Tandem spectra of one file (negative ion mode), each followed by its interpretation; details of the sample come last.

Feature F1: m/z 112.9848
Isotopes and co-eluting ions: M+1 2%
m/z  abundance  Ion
68.995  100  CF3- (loss of CO2)
112.985  4  C2F3O2- (precursor)
-> [M-H]- of C2HF3O2, probably Trifluoroacetic acid, O=C(O)C(F)(F)F. Likely class: Carboxylic acids and derivatives. A better scan would help confirm this. It comes off at 55 s. Energy setting: 57.
Ranked candidates for C2HF3O2 [M-H]-: Trifluoroacetic acid, O=C(O)C(F)(F)F, p=77%; other, p=23%

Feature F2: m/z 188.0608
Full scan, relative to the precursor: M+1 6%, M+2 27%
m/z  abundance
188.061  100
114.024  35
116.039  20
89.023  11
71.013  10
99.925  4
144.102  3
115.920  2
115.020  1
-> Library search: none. No confident formula. It comes off at 55 s. Energy setting: 57.

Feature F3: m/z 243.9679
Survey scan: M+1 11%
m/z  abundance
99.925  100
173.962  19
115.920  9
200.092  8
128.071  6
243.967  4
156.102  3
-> Likely inorganic or metal-containing ion. It comes off at 56 s. Energy setting: 57.

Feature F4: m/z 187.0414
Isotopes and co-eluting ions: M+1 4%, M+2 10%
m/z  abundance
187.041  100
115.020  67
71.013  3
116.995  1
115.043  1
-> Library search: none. Tentative formulas, best first: C8H11O3S- (score 0.38, explains 63%). It comes off at 56 s. Energy setting: 57.

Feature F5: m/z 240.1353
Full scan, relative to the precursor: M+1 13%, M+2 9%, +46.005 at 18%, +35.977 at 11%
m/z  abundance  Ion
240.135  100  C11H18N3O3- (precursor)
169.098  65  C8H13N2O2- (loss of C3H5NO)
181.098  45  C9H13N2O2- (loss of C2H5NO)
124.027  20
155.082  20  C7H11N2O2- (loss of C4H7NO)
222.125  17  C11H16N3O2- (loss of H2O)
80.963  8
58.029  7  C2H4NO- (loss of C9H14N2O2)
140.071  6  C7H10NO2- (loss of C4H8N2O)
104.940  6
197.128  5  C10H17N2O2- (loss of HNCO)
99.971  5
71.953  5
-> [M-H]- of C11H19N3O3; a weak lead is CC(C)CC1NC(=O)C(CCC(N)=O)NC1=O or something close to it. Likely class: Carboxylic acids and derivatives. It comes off at 56 s. Energy setting: 57.
Ranked candidates for C11H19N3O3 [M-H]-: CC(C)CC1NC(=O)C(CCC(N)=O)NC1=O, p=52%; 3-(5-butan-2-yl-3,6-dioxopiperazin-2-yl)propanamide, CCC(C)C1NC(=O)C(CCC(N)=O)NC1=O (in silico), p=3%; other, p=45%

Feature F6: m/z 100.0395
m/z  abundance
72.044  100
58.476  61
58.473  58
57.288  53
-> Composition C4H6NO2-; not identified further. Possibly formed in the source. It comes off at 56 s. Energy setting: 57.

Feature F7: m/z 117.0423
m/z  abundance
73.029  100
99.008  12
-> Ion formula probably C2H5N4O2-. A better scan would help confirm this. The spectrum may be mixed. It comes off at 56 s. Energy setting: 57.
Ranked candidates for C2H6N4O2 [M-H]-: Biurea, NC(=O)NNC(N)=O, p=18%; other, p=82%

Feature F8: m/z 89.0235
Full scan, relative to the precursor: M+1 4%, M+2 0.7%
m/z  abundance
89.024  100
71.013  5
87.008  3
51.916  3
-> Composition C3H5O3-; not identified further. A better scan would help confirm this. It comes off at 57 s. Energy setting: 57.

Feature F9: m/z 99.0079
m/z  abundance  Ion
99.008  100  C4H3O3- (precursor)
55.018  12  C3H3O- (loss of CO2)
55.929  12
-> Ion C4H3O3-, likely [M-H]- of C4H4O3; structure open. A better scan would help confirm this. It comes off at 57 s. Energy setting: 57.
Ranked candidates for C4H4O3 [M-H]-: Succinic anhydride, O=C1CCC(=O)O1, p=19%; other, p=81%

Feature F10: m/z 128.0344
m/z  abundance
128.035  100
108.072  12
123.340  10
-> Composition C5H6NO3-; not identified further. A better scan would help confirm this. It comes off at 58 s. Energy setting: 57.

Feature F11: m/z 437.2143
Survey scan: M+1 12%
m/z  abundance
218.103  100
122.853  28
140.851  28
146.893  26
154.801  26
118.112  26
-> Composition C18H33N2O10-; not identified further. Another ion of the same compound would help confirm this. It comes off at 58 s. Energy setting: 57.

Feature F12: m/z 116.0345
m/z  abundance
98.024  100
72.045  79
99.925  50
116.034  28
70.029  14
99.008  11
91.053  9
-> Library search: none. No confident formula. Losses from the precursor: NH3 to 99.008, H2O to 98.024, CO2 to 72.045, CH2O2 to 70.029. It comes off at 58 s. Energy setting: 57.

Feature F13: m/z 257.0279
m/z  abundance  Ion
117.019  100  C4H5O4- (loss of C6H4O4)
73.029  36  C3H5O2- (loss of C7H4O6)
257.028  7  C10H9O8- (precursor)
117.039  3
57.021  3
62.987  2
173.974  2
183.199  2
-> Ion formula probably C10H9O8-. A better scan would help confirm this. It comes off at 58 s. Energy setting: 57.

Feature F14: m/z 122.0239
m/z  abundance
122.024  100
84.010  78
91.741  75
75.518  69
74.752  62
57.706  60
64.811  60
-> Ion formula probably C6H4NO2-. A better scan would help confirm this. Much of the strong signal is not assigned to this ion. It comes off at 59 s. Energy setting: 57.

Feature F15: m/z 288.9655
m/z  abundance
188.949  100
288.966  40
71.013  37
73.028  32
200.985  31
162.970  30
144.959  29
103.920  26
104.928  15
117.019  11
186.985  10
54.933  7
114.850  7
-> Likely inorganic or metal-containing ion. It comes off at 59 s. Energy setting: 57.

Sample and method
MS platform: Thermo Q Exactive HF hybrid Orbitrap
Dose: 20 µM
Material: bacterial growth medium
Medium: Brain Heart Infusion
Treatment: Amisulpride
Run type: medium control
Run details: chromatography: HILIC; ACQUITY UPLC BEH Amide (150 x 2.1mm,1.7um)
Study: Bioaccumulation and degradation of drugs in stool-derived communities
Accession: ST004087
